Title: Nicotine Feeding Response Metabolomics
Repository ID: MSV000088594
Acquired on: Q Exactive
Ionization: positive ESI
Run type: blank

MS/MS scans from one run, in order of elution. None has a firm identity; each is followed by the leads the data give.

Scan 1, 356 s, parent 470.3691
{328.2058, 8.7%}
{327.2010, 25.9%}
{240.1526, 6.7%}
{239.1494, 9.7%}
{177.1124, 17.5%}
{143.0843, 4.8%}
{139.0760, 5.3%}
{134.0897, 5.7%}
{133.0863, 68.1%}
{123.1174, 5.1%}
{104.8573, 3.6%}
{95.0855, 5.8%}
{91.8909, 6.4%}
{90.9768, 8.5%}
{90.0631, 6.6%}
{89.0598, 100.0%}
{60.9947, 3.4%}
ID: Likely formula C23H48O8 ([M+NH4]+, ion C23H52NO8+).
Fragment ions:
- 327.2010 C14H31O8+
- 239.1494 C10H23O6+
- 177.1124 C8H17O4+
- 139.0760 C8H11O2+
- 133.0863 C6H13O3+
- 123.1174 C9H15+
- 95.0855 C7H11+
- 89.0598 C4H9O2+

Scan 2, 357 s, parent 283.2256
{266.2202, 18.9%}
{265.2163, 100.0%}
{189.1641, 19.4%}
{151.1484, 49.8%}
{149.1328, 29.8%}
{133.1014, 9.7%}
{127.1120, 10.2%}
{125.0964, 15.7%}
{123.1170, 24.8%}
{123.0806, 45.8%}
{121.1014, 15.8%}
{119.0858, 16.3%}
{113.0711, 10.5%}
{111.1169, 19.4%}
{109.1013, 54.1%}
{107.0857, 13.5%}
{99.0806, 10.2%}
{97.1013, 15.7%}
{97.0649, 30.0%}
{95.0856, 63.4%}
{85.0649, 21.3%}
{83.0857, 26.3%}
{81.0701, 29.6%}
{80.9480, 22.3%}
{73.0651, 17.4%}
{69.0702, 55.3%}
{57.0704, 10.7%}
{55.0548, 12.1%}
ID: Likely formula C17H30O3 ([M+H]+, ion C17H31O3+).
Fragment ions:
- 265.2163 C17H29O2+
- 189.1641 C14H21+
- 151.1484 C11H19+
- 149.1328 C11H17+
- 133.1014 C10H13+
- 127.1120 C8H15O+
- 125.0964 C8H13O+
- 123.1170 C9H15+
- 121.1014 C9H13+
- 119.0858 C9H11+
- 111.1169 C8H15+
- 109.1013 C8H13+
- 107.0857 C8H11+
- 99.0806 C6H11O+
- 97.1013 C7H13+
- 97.0649 C6H9O+
- 95.0856 C7H11+
- 85.0649 C5H9O+
- 83.0857 C6H11+
- 81.0701 C6H9+
- 73.0651 C4H9O+
- 69.0702 C5H9+
- 57.0704 C4H9+
- 55.0548 C4H7+

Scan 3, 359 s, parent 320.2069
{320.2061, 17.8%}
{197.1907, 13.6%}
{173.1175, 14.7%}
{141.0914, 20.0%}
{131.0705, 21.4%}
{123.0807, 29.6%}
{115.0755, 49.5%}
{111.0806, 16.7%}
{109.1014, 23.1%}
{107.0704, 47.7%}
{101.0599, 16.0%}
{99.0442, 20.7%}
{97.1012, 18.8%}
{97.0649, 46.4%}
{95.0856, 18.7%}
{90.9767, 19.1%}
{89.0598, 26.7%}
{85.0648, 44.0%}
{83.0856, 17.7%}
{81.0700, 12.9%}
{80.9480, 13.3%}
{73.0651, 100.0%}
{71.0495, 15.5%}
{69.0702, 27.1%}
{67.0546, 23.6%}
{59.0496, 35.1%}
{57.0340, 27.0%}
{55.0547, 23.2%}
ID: Likely formula C15H26O6 ([M+NH4]+, ion C15H30NO6+).
Fragment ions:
- 320.2061 C15H30NO6+ (precursor)
- 197.1907 C13H25O+
- 173.1175 C9H17O3+
- 141.0914 C8H13O2+
- 131.0705 C6H11O3+
- 115.0755 C6H11O2+
- 111.0806 C7H11O+
- 109.1014 C8H13+
- 107.0704 C4H11O3+
- 101.0599 C5H9O2+
- 99.0442 C5H7O2+
- 97.1012 C7H13+
- 97.0649 C6H9O+
- 95.0856 C7H11+
- 89.0598 C4H9O2+
- 85.0648 C5H9O+
- 83.0856 C6H11+
- 81.0700 C6H9+
- 73.0651 C4H9O+
- 71.0495 C4H7O+
- 69.0702 C5H9+
- 67.0546 C5H7+
- 59.0496 C3H7O+
- 57.0340 C3H5O+
- 55.0547 C4H7+

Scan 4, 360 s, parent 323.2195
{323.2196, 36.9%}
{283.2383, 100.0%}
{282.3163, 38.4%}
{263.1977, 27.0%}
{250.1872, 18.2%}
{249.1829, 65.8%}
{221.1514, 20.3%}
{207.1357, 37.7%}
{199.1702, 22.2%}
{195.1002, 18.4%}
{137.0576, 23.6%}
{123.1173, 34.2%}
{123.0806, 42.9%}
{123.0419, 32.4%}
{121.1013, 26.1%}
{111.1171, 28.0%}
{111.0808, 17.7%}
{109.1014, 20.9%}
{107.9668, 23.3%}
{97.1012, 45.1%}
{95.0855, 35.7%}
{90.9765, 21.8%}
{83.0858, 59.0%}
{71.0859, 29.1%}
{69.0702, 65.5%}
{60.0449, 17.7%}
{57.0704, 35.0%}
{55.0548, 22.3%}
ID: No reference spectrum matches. No confident formula. Neutral losses: C2H4O2 to 263.1977. By mass alone: 123.1173 C9H15+, 121.1013 C9H13+, 111.1171 C8H15+, 111.0808 C7H11O+, 109.1014 C8H13+, 97.1012 C7H13+, 95.0855 C7H11+, 83.0858 C6H11+, 71.0859 C5H11+, 69.0702 C5H9+, 60.0449 C2H6NO+, 57.0704 C4H9+, 55.0548 C4H7+.

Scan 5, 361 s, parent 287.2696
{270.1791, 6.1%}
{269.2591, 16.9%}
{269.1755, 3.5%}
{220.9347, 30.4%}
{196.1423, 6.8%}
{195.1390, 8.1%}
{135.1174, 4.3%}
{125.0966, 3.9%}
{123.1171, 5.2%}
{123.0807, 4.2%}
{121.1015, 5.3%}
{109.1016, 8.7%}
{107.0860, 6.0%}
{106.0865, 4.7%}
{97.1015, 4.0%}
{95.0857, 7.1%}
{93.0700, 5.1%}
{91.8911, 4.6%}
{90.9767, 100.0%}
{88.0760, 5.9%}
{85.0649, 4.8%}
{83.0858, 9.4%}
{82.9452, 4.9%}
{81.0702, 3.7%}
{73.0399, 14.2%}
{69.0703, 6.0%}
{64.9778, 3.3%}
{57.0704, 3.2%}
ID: Ion formula C16H35N2O2+; adduct and structure open. This ion alone may not settle the call. Some main peaks are unassigned, so the spectrum may be mixed.

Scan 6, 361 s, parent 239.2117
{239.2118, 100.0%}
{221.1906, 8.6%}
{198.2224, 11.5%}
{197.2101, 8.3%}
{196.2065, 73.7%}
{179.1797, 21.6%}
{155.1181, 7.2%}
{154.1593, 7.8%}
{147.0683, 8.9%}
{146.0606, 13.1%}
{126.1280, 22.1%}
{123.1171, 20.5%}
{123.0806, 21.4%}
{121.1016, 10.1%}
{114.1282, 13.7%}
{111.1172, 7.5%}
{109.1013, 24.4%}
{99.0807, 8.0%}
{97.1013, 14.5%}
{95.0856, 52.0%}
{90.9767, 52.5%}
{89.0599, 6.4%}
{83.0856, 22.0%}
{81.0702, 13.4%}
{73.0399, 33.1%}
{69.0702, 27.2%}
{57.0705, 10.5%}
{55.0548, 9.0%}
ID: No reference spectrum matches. No confident formula. Neutral losses: HNCO to 196.2065. By mass alone: 155.1181 C8H15N2O+, 154.1593 C10H20N+, 126.1280 C8H16N+, 123.1171 C9H15+, 121.1016 C9H13+, 114.1282 C7H16N+, 111.1172 C8H15+, 109.1013 C8H13+, 99.0807 C6H11O+, 97.1013 C7H13+, 95.0856 C7H11+, 83.0856 C6H11+, 81.0702 C6H9+, 73.0399 C2H5N2O+, 69.0702 C5H9+, 57.0705 C4H9+, 55.0548 C4H7+.

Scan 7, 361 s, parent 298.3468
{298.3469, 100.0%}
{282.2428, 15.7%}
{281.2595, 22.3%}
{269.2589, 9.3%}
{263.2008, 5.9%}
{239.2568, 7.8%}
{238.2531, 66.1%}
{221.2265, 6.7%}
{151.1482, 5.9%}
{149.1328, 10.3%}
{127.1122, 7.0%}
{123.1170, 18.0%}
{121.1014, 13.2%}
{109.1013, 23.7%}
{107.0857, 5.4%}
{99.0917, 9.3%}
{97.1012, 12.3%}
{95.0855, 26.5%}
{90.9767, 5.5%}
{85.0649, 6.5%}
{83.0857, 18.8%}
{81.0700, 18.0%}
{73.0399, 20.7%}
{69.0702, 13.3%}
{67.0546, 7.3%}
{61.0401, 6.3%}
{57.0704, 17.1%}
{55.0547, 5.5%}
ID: Tentative composition C20H44N+.

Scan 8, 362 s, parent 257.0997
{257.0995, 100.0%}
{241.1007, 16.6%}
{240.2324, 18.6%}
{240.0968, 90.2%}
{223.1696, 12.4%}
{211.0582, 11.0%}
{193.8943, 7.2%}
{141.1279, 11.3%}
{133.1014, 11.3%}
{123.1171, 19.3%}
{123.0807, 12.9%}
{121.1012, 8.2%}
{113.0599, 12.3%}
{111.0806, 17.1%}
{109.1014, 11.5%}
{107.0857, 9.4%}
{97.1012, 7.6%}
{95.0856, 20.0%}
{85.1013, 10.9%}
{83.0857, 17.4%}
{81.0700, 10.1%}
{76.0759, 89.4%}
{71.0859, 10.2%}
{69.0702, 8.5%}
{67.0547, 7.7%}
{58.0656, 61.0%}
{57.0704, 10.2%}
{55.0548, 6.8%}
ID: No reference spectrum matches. No confident formula. Neutral losses: C2H6O to 211.0582. By mass alone: 133.1014 C10H13+, 113.0599 C6H9O2+, 111.0806 C7H11O+, 107.0857 C8H11+, 97.1012 C7H13+, 95.0856 C7H11+, 85.1013 C6H13+, 83.0857 C6H11+, 81.0700 C6H9+, 76.0759 C3H10NO+, 71.0859 C5H11+, 69.0702 C5H9+, 67.0547 C5H7+, 58.0656 C3H8N+, 57.0704 C4H9+, 55.0548 C4H7+.

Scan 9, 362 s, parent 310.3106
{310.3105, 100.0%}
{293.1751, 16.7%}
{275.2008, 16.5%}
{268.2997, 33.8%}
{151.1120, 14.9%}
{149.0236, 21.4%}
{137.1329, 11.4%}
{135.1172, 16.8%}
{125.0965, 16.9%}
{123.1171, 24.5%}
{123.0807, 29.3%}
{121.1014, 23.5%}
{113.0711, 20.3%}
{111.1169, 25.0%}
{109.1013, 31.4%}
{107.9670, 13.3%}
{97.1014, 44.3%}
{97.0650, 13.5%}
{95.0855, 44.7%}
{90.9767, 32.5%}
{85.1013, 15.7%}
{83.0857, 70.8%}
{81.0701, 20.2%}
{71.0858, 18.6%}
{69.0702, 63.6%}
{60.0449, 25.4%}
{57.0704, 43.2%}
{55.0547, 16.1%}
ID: Tentatively the lipid FA 20:1 amide (C20H39NO, [M+H]+).
Fragment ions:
- 310.3105 C20H40NO+ (precursor)
- 268.2997 C18H38N+
- 151.1120 C10H15O+
- 137.1329 C10H17+
- 135.1172 C10H15+
- 125.0965 C8H13O+
- 123.1171 C9H15+
- 121.1014 C9H13+
- 111.1169 C8H15+
- 109.1013 C8H13+
- 97.1014 C7H13+
- 97.0650 C6H9O+
- 95.0855 C7H11+
- 85.1013 C6H13+
- 83.0857 C6H11+
- 81.0701 C6H9+
- 71.0858 C5H11+
- 69.0702 C5H9+
- 60.0449 C2H6NO+
- 57.0704 C4H9+
- 55.0547 C4H7+

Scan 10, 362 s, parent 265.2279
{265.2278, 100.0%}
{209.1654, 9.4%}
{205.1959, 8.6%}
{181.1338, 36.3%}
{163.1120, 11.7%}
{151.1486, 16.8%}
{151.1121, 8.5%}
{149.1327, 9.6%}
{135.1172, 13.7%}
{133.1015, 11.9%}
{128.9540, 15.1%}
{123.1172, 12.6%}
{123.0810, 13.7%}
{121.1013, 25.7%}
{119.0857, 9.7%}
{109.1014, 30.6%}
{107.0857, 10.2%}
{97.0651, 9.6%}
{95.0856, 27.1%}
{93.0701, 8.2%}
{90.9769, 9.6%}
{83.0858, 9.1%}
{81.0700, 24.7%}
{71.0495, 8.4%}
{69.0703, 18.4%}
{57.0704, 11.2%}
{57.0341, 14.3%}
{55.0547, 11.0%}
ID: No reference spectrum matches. Candidate ion formulas, none certain: C16H29N2O+ (91% of fragment height). If right, neutral C16H28N2O, [M+H]+. Under C16H29N2O+: fragment formulas: 209.1654 C12H21N2O+, 205.1959 C15H25+, 181.1338 C10H17N2O+, 163.1120 C11H15O+, 151.1486 C11H19+, 151.1121 C10H15O+, 149.1327 C11H17+, 135.1172 C10H15+, 133.1015 C10H13+, 123.1172 C9H15+, 121.1013 C9H13+, 119.0857 C9H11+, 109.1014 C8H13+, 107.0857 C8H11+, 97.0651 C6H9O+, 95.0856 C7H11+, 93.0701 C7H9+, 83.0858 C6H11+, 81.0700 C6H9+, 71.0495 C4H7O+, 69.0703 C5H9+, 57.0704 C4H9+, 57.0341 C3H5O+, 55.0547 C4H7+. Neutral losses: C4H8 to 209.1654.

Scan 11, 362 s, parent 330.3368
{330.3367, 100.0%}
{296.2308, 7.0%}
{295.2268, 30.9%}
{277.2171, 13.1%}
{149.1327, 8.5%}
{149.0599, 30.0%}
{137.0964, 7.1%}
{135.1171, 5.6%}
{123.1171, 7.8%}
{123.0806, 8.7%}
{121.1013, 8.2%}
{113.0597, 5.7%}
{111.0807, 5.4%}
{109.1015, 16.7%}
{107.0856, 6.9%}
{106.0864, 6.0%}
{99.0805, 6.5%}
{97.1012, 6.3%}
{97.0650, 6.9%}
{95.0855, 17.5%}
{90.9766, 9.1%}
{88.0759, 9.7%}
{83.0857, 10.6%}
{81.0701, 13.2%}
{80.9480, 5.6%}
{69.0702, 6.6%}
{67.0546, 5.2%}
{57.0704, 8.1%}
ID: Ion formula C20H44NO2+; adduct and structure open.
Fragment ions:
- 330.3367 C20H44NO2+ (precursor)
- 149.1327 C11H17+
- 135.1171 C10H15+
- 123.1171 C9H15+
- 121.1013 C9H13+
- 111.0807 C7H11O+
- 109.1015 C8H13+
- 107.0856 C8H11+
- 99.0805 C6H11O+
- 97.1012 C7H13+
- 97.0650 C6H9O+
- 95.0855 C7H11+
- 83.0857 C6H11+
- 81.0701 C6H9+
- 69.0702 C5H9+
- 67.0546 C5H7+
- 57.0704 C4H9+

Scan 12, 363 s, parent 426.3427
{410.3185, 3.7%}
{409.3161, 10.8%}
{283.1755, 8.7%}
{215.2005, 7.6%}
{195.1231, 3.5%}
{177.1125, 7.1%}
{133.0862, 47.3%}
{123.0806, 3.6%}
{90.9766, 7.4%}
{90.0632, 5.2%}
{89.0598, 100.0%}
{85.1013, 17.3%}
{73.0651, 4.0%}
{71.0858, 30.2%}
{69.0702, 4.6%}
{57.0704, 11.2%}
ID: [M+NH4]+ of C21H44O7; a weak lead is CCCCCCCCCOCCOCCOCCOCCOCCOCCO or something close to it. Likely class: Organooxygen compounds.
Fragment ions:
- 409.3161 C21H45O7+
- 283.1755 C12H27O7+
- 215.2005 C13H27O2+
- 177.1125 C8H17O4+
- 133.0862 C6H13O3+
- 89.0598 C4H9O2+
- 85.1013 C6H13+
- 71.0858 C5H11+
- 69.0702 C5H9+
- 57.0704 C4H9+
Candidates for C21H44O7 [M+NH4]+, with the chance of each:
- CCCCCCCCCOCCOCCOCCOCCOCCOCCO: 0.37
- CC(C)CCCCCCOCCOCCOCCOCCOCCOCCO (in silico): 0.04
- not listed: 0.59

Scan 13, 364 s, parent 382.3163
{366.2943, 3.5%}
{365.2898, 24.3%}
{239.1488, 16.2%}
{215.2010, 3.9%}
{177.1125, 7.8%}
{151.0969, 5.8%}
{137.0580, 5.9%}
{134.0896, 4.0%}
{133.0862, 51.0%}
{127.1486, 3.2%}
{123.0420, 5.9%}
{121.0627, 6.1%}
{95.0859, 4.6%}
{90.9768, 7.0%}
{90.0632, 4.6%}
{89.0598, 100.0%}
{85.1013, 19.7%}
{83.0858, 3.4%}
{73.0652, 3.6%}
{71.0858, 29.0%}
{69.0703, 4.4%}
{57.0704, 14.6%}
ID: [M+NH4]+ of C19H40O6; a weak lead is 3,6,9,12,15-Pentaoxatetracosan-1-ol, CCCCCCCCCOCCOCCOCCOCCOCCO or something close to it. Likely class: Organooxygen compounds.
Fragment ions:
- 365.2898 C19H41O6+
- 239.1488 C10H23O6+
- 177.1125 C8H17O4+
- 151.0969 C6H15O4+
- 133.0862 C6H13O3+
- 95.0859 C7H11+
- 89.0598 C4H9O2+
- 85.1013 C6H13+
- 71.0858 C5H11+
- 69.0703 C5H9+
- 57.0704 C4H9+
Candidates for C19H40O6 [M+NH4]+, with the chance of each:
- 3,6,9,12,15-Pentaoxatetracosan-1-ol, CCCCCCCCCOCCOCCOCCOCCOCCO: 0.37
- CCC(C)CCCCCOCCOCCOCCOCCOCCO: 0.07
- CCCCCCC(C)COCCOCCOCCOCCOCCO: 0.07
- CCCC(C)CCCCOCCOCCOCCOCCOCCO: 0.05
- CCCCCC(C)CCOCCOCCOCCOCCOCCO: 0.05
- not listed: 0.39

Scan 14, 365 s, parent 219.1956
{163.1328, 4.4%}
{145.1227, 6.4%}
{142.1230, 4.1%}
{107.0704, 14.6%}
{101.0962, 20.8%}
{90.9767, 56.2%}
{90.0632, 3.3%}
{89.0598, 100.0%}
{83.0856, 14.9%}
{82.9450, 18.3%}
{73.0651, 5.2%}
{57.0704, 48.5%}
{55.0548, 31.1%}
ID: [M+H]+ of C12H26O3; best candidate, uncertain: 1-[2-(2-butoxyethoxy)ethoxy]butane, CCCCOCCOCCOCCCC. Likely class: Organooxygen compounds.
Fragment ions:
- 163.1328 C8H19O3+
- 145.1227 C8H17O2+
- 107.0704 C4H11O3+
- 101.0962 C6H13O+
- 83.0856 C6H11+
- 73.0651 C4H9O+
- 57.0704 C4H9+
- 55.0548 C4H7+
Candidates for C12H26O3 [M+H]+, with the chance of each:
- 1-[2-(2-butoxyethoxy)ethoxy]butane, CCCCOCCOCCOCCCC: 0.50
- not listed: 0.50

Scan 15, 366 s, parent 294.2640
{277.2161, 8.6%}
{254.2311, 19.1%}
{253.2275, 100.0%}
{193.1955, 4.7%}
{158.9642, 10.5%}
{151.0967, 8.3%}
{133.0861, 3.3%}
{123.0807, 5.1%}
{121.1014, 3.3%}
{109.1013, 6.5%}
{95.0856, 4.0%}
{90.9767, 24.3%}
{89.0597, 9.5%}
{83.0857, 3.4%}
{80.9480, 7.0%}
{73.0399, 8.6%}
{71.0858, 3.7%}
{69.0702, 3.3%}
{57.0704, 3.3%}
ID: Tentative composition C15H36NO4+. This ion alone may not settle the call. Some main peaks are unassigned, so the spectrum may be mixed.
